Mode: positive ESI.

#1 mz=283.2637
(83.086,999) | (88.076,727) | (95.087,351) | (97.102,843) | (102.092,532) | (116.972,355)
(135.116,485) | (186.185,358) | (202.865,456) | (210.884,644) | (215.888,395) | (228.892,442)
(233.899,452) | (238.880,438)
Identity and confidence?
Tentative composition C18H35O2+. This scan alone may not settle the call. Some main peaks are unassigned, so the spectrum may be mixed. RT 517 s.

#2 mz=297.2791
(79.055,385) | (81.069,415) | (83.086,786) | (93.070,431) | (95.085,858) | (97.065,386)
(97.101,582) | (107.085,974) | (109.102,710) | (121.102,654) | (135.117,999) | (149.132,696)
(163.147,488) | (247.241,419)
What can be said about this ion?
C19H37O2+; most likely C19H36O2 as [M+H]+. No structure assigned. Class: Fatty Acyls. RT 494 s.
Assigned peaks: 79.055 = C6H7+; 81.069 = C6H9+; 83.086 = C6H11+; 93.070 = C7H9+; 95.085 = C7H11+; 97.065 = C6H9O+; 97.101 = C7H13+; 107.085 = C8H11+; 109.102 = C8H13+; 121.102 = C9H13+; 135.117 = C10H15+; 149.132 = C11H17+; 247.241 = C18H31+

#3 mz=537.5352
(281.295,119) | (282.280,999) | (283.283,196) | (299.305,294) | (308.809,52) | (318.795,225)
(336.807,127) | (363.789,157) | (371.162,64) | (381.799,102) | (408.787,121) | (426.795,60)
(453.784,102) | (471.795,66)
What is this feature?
Tentatively N-[2-(hexadecanoylamino)ethyl]hexadecanamide, CCCCCCCCCCCCCCCC(=O)NCCNC(=O)CCCCCCCCCCCCCCC or a related isomer (C34H68N2O2, [M+H]+). Class: Fatty Acyls. RT 633 s.
Assigned peaks: 281.295 = C18H37N2+; 282.280 = C18H36NO+; 299.305 = C18H39N2O+
Possible structures for C34H68N2O2 [M+H]+ (probability): N-[2-(hexadecanoylamino)ethyl]hexadecanamide, CCCCCCCCCCCCCCCC(=O)NCCNC(=O)CCCCCCCCCCCCCCC 0.65; something else 0.35

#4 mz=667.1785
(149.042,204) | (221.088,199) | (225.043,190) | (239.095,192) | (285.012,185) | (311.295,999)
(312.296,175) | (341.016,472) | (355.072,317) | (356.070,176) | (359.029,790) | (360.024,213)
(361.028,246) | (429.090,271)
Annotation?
Reads as siloxane background ion. RT 573 s.

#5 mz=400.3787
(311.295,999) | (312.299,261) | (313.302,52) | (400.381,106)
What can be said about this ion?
Tentatively 2-hydroxyethyl-dimethyl-(2-octadecanoyloxyethyl)azanium, CCCCCCCCCCCCCCCCCC(=O)OCC[N+](C)(C)CCO or a related isomer (C24H50NO3, [M]+). RT 458 s.
Assigned peaks: 311.295 = C20H39O2+; 400.381 = C24H50NO3+ (precursor)
Possible structures for C24H50NO3 [M]+ (probability): 2-hydroxyethyl-dimethyl-(2-octadecanoyloxyethyl)azanium, CCCCCCCCCCCCCCCCCC(=O)OCC[N+](C)(C)CCO 0.59; something else 0.41

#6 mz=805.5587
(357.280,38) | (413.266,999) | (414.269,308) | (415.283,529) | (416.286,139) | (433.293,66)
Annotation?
Tentatively CC(CCC(=O)O)C1CCC2C3C(O)CC4CC(OC(=O)CCC(C)C5CCC6C7C(O)CC8CC(O)CCC8(C)C7CC(O)C56C)CCC4(C)C3CCC12C or a related isomer (C48H78O8, [M+Na]+). Another ion of the same compound would help confirm this. RT 371 s.
Assigned peaks: 413.266 = C24H38NaO4+; 415.283 = C24H40NaO4+; 433.293 = C24H42NaO5+

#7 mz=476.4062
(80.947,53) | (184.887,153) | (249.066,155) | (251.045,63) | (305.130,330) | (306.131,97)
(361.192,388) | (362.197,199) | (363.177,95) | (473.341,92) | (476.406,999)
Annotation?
The ion is C28H55NNaO3+. Another ion of the same compound would help confirm this. RT 558 s.

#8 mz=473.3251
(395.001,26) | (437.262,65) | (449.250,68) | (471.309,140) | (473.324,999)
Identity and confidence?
Tentative composition C27H46NaO5+. This scan alone may not settle the call. RT 373 s.

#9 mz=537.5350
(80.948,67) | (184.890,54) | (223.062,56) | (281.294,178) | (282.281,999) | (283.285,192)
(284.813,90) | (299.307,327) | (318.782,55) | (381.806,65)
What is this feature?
The ion is C34H69N2O2+. RT 568 s.

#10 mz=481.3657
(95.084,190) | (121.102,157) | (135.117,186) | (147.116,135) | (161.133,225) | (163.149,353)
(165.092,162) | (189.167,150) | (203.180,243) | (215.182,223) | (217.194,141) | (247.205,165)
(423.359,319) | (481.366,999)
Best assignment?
C30H50NaO3+; most likely C30H50O3 as [M+Na]+. No structure assigned. RT 446 s.
Assigned peaks: 135.117 = C10H15+; 161.133 = C12H17+; 163.149 = C12H19+; 203.180 = C15H23+; 217.194 = C16H25+; 247.205 = C17H27O+; 423.359 = C28H48NaO+; 481.366 = C30H50NaO3+ (precursor)

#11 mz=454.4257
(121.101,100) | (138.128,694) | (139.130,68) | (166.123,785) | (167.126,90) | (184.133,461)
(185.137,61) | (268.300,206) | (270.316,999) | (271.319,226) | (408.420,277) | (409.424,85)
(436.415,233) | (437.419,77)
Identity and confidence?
Tentatively 10-(octadecylamino)-10-oxodecanoic acid, CCCCCCCCCCCCCCCCCCNC(=O)CCCCCCCCC(=O)O or a related isomer (C28H55NO3, [M+H]+). Class: Fatty Acyls. RT 556 s.
Assigned peaks: 121.101 = C9H13+; 138.128 = C9H16N+; 166.123 = C10H16NO+; 184.133 = C10H18NO2+; 268.300 = C18H38N+; 270.316 = C18H40N+; 408.420 = C27H54NO+; 436.415 = C28H54NO2+
Possible structures for C28H55NO3 [M+H]+ (probability): 10-(octadecylamino)-10-oxodecanoic acid, CCCCCCCCCCCCCCCCCCNC(=O)CCCCCCCCC(=O)O 0.69; something else 0.31

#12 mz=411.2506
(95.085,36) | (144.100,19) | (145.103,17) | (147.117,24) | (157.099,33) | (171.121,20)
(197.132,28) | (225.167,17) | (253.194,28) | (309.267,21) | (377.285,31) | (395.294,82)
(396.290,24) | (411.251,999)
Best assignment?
Tentative composition C24H36NaO4+. RT 353 s.

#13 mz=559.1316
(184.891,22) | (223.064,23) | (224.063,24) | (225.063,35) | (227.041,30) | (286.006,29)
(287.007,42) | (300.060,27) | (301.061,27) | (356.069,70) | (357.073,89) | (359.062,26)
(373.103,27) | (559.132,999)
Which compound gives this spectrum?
Reads as siloxane background ion. This scan alone may not settle the call. RT 512 s.

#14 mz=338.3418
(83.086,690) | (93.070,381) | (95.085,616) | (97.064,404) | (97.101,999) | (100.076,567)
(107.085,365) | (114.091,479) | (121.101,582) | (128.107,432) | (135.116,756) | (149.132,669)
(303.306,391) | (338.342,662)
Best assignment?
C22H44NO+; most likely C22H43NO as [M+H]+. No structure assigned. Class: Fatty Acyls. RT 558 s.
Assigned peaks: 83.086 = C6H11+; 93.070 = C7H9+; 95.085 = C7H11+; 97.064 = C6H9O+; 97.101 = C7H13+; 100.076 = C5H10NO+; 107.085 = C8H11+; 114.091 = C6H12NO+; 121.101 = C9H13+; 128.107 = C7H14NO+; 135.116 = C10H15+; 149.132 = C11H17+; 338.342 = C22H44NO+ (precursor)

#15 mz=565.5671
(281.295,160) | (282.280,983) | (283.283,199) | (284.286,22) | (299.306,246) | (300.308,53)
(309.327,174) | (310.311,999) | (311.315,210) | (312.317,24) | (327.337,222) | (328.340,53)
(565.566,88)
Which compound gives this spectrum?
Likely N-[2-(hexadecanoylamino)ethyl]octadecanamide, CCCCCCCCCCCCCCCCCC(=O)NCCNC(=O)CCCCCCCCCCCCCCC or a close isomer (C36H72N2O2, [M+H]+). Class: Fatty Acyls. RT 605 s.
Assigned peaks: 281.295 = C18H37N2+; 282.280 = C18H36NO+; 299.306 = C18H39N2O+; 309.327 = C20H41N2+; 310.311 = C20H40NO+; 327.337 = C20H43N2O+; 565.566 = C36H73N2O2+ (precursor)
Possible structures for C36H72N2O2 [M+H]+ (probability): N-[2-(hexadecanoylamino)ethyl]octadecanamide, CCCCCCCCCCCCCCCCCC(=O)NCCNC(=O)CCCCCCCCCCCCCCC 0.73; something else 0.27

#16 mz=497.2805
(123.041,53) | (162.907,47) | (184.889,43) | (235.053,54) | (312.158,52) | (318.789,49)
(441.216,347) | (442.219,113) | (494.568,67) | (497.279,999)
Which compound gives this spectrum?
The ion is C28H43NaO4P+. Another ion of the same compound would help confirm this. RT 509 s.

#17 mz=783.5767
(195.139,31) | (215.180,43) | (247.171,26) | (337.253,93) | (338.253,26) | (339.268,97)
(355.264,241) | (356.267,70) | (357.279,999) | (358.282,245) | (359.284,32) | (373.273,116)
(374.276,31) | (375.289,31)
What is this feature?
Tentatively CC(CCC(=O)O)C1CCC2C3C(O)CC4CC(OC(=O)CCC(C)C5CCC6C7C(O)CC8CC(O)CCC8(C)C7CC(O)C56C)CCC4(C)C3CCC12C or a related isomer (C48H78O8, [M+H]+). RT 370 s.
Assigned peaks: 215.180 = C16H23+; 337.253 = C24H33O+; 339.268 = C24H35O+; 355.264 = C24H35O2+; 357.279 = C24H37O2+; 373.273 = C24H37O3+
Possible structures for C48H78O8 [M+H]+ (probability): CC(CCC(=O)O)C1CCC2C3C(O)CC4CC(OC(=O)CCC(C)C5CCC6C7C(O)CC8CC(O)CCC8(C)C7CC(O)C56C)CCC4(C)C3CCC12C 0.38; CC(CCC(=O)OC1CCC2(C)C(C1)CC(O)C1C2CC(O)C2(C)C(C(C)CCC(=O)O)CCC12)C1CCC2C3CCC4CC(O)CCC4(C)C3CC(O)C12C 0.10; CC(CCC(=O)OC1CCC2(C)C(C1)CC(O)C1C2CC(O)C2(C)C(C(C)CCC(=O)O)CCC12)C1CCC2C3C(O)CC4CC(O)CCC4(C)C3CCC12C 0.07; something else 0.45

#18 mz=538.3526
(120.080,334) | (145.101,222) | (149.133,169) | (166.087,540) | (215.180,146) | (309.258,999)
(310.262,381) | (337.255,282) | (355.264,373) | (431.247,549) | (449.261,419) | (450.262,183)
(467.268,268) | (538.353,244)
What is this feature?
C33H48NO5+; most likely C33H47NO5 as [M+H]+. No structure assigned. Class: Steroids and steroid derivatives. RT 366 s.
Assigned peaks: 120.080 = C8H10N+; 145.101 = C11H13+; 149.133 = C11H17+; 166.087 = C9H12NO2+; 215.180 = C16H23+; 309.258 = C23H33+; 355.264 = C24H35O2+; 467.268 = C28H37NO5+•; 538.353 = C33H48NO5+ (precursor)
Possible structures for C33H47NO5 [M+H]+ (probability): CC(CCC(=O)NC(Cc1ccccc1)C(=O)O)C1CCC2C3CCC4CC(O)CCC4(C)C3CC(=O)C12C (in silico) 0.18; something else 0.82

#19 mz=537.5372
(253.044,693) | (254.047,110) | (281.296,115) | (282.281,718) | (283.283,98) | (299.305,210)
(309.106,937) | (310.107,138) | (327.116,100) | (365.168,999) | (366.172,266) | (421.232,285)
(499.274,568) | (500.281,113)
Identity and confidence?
The ion is C34H69N2O2+. Some main peaks are unassigned, so the spectrum may be mixed. RT 588 s.

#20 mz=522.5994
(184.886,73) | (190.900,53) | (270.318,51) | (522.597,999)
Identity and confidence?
Tentative composition C36H76N+. This scan alone may not settle the call. RT 573 s.

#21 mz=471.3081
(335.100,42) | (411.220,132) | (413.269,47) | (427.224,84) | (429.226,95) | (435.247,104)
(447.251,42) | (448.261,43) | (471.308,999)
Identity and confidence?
The ion is C27H44NaO5+. Another ion of the same compound would help confirm this. RT 355 s.

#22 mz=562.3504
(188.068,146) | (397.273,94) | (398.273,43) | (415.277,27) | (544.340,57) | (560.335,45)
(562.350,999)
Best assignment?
Likely Phe-DCA, CC(CCC(=O)NC(Cc1ccccc1)C(=O)O)C1CCC2C3CCC4CC(O)CCC4(C)C3CC(O)C12C or a close isomer (C33H49NO5, [M+Na]+). Class: Steroids and steroid derivatives. RT 386 s.
Assigned peaks: 188.068 = C9H11NNaO2+; 397.273 = C26H37O3+; 544.340 = C33H47NNaO4+; 562.350 = C33H49NNaO5+ (precursor)
Possible structures for C33H49NO5 [M+Na]+ (probability): Phe-DCA, CC(CCC(=O)NC(Cc1ccccc1)C(=O)O)C1CCC2C3CCC4CC(O)CCC4(C)C3CC(O)C12C 0.14; CC(CCC(=O)NC(Cc1ccccc1)C(=O)O)C1CCC2C3C(O)CC4CCCCC4(C)C3CC(O)C12C (in silico) 0.03; something else 0.83

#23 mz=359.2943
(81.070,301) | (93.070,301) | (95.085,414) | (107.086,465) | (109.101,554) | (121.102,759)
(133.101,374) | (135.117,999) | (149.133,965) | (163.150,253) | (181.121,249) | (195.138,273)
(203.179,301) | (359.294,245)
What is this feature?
[M+H-H2O]+ of C24H40O3; best candidate, uncertain: Lithocholic acid, CC(CCC(=O)O)C1CCC2C3CCC4CC(O)CCC4(C)C3CCC12C. Class: Steroids and steroid derivatives. RT 423 s.
Assigned peaks: 81.070 = C6H9+; 93.070 = C7H9+; 95.085 = C7H11+; 107.086 = C8H11+; 109.101 = C8H13+; 121.102 = C9H13+; 133.101 = C10H13+; 135.117 = C10H15+; 149.133 = C11H17+; 195.138 = C12H19O2+; 203.179 = C15H23+; 359.294 = C24H39O2+ (precursor)
Possible structures for C24H40O3 [M+H-H2O]+ (probability): Lithocholic acid, CC(CCC(=O)O)C1CCC2C3CCC4CC(O)CCC4(C)C3CCC12C 0.59; CC(CCC(=O)O)C1CCC2C3CCC4CCCC(O)C4(C)C3CCC12C 0.04; 7alpha-Hydroxy-5beta-cholan-24-oic Acid, CC(CCC(=O)O)C1CCC2C3C(O)CC4CCCCC4(C)C3CCC12C 0.03; something else 0.34

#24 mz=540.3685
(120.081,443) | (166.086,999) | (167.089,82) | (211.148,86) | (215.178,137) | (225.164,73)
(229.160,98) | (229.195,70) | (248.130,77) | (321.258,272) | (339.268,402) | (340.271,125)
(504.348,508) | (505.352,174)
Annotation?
[M+H]+ of C33H49NO5, probably Phe-DCA, CC(CCC(=O)NC(Cc1ccccc1)C(=O)O)C1CCC2C3CCC4CC(O)CCC4(C)C3CC(O)C12C. Class: Steroids and steroid derivatives. RT 385 s.
Assigned peaks: 120.081 = C8H10N+ phenylalanine immonium; 166.086 = C9H12NO2+; 211.148 = C16H19+; 225.164 = C17H21+; 229.195 = C17H25+; 321.258 = C24H33+; 339.268 = C24H35O+; 504.348 = C33H46NO3+
Possible structures for C33H49NO5 [M+H]+ (probability): Phe-DCA, CC(CCC(=O)NC(Cc1ccccc1)C(=O)O)C1CCC2C3CCC4CC(O)CCC4(C)C3CC(O)C12C 0.73; Phenylalanine conjugated chenodeoxycholic acid, CC(CCC(=O)NC(Cc1ccccc1)C(=O)O)C1CCC2C3C(O)CC4CC(O)CCC4(C)C3CCC12C 0.04; something else 0.23

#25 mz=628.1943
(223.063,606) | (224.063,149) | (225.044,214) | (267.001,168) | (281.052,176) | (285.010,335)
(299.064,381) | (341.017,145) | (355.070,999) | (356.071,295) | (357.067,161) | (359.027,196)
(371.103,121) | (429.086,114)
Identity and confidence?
No confident match or formula. RT 545 s.

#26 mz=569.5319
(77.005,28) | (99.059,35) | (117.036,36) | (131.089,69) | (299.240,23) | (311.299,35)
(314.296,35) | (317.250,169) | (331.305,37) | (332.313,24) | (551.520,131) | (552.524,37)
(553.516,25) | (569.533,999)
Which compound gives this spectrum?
Reads as inorganic or metal-containing ion. This scan alone may not settle the call. RT 509 s.

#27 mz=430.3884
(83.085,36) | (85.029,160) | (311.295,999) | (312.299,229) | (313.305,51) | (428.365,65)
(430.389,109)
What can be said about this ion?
Tentative composition C25H52NO4+. RT 448 s.
Assigned peaks: 85.029 = C4H5O2+; 311.295 = C20H39O2+; 430.389 = C25H52NO4+ (precursor)
Possible structures for C25H52NO4 [M]+ (probability): bis(2-hydroxyethyl)-methyl-(2-octadecanoyloxyethyl)azanium, CCCCCCCCCCCCCCCCCC(=O)OCC[N+](C)(CCO)CCO 0.45; something else 0.55

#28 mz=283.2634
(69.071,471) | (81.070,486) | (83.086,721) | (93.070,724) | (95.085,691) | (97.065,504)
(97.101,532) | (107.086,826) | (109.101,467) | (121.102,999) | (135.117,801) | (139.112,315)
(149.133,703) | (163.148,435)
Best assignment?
C18H35O2+; most likely C18H34O2 as [M+H]+. No structure assigned. Class: Fatty Acyls. RT 436 s.
Assigned peaks: 69.071 = C5H9+; 81.070 = C6H9+; 83.086 = C6H11+; 93.070 = C7H9+; 95.085 = C7H11+; 97.065 = C6H9O+; 97.101 = C7H13+; 107.086 = C8H11+; 109.101 = C8H13+; 121.102 = C9H13+; 135.117 = C10H15+; 139.112 = C9H15O+; 149.133 = C11H17+

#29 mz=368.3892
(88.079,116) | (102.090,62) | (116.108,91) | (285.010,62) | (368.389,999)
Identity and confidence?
Tentative composition C24H50NO+. This scan alone may not settle the call. RT 631 s.

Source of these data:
Source: Acinonyx jubatus
MS platform: maXis
Sample metadata: treatment: beef-only diet; method: C18 UHPLC, maXis Q-TOF, positive mode; extract: 50% methanol; material: feces
Title: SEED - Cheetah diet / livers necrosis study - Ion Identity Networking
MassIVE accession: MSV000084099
